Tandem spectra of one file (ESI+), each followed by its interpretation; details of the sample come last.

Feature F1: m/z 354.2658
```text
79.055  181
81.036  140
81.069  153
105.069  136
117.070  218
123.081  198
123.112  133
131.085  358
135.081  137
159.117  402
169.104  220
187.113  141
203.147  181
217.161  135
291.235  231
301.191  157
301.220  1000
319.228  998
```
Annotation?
Ion C20H36NO4+, likely [M+NH4]+ of C20H32O4; structure open. Confidence 0.80. Observed at 4.4 min.
Ranked candidates for C20H32O4 [M+NH4]+: Bicyclo Prostaglandin E1, CCCCC1C(=O)CCC2C(CCCCCCC(=O)O)C(=O)CC12: 0.37; not listed: 0.63
Peak formulas, by exact mass: 79.055 C6H7+; 81.069 C6H9+; 105.069 C8H9+; 117.070 C9H9+; 123.081 C8H11O+; 131.085 C10H11+; 135.081 C9H11O+; 159.117 C12H15+; 187.113 C13H15O+; 291.235 C19H31O2+ (loss of CH5NO2); 301.220 C20H29O2+ (loss of 2 H2O + NH3); 319.228 C20H31O3+ (loss of H2O + NH3)

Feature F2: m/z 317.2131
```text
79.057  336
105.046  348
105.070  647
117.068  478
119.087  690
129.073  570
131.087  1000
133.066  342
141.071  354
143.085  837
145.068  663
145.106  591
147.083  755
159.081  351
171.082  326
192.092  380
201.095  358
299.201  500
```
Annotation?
Ion C20H29O3+, likely [M+H]+ of C20H28O3; structure open. Observed at 3.9 min.

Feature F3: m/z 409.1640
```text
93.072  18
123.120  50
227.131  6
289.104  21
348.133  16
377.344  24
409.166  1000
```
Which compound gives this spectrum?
Tentative composition C22H26NaO6+. Another ion of the same compound would help confirm this. Observed at 3.9 min.

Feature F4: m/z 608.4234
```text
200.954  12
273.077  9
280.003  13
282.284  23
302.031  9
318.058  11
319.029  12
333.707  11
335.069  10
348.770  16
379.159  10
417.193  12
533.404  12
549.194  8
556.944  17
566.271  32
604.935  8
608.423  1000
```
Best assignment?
Tentative composition C36H60NNaO3P+. Another ion of the same compound would help confirm this. Observed at 9.0 min.

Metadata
MS platform: Maxis II HD
Sample metadata: run type: standard; material: eicosanoid lipid standards
Dataset: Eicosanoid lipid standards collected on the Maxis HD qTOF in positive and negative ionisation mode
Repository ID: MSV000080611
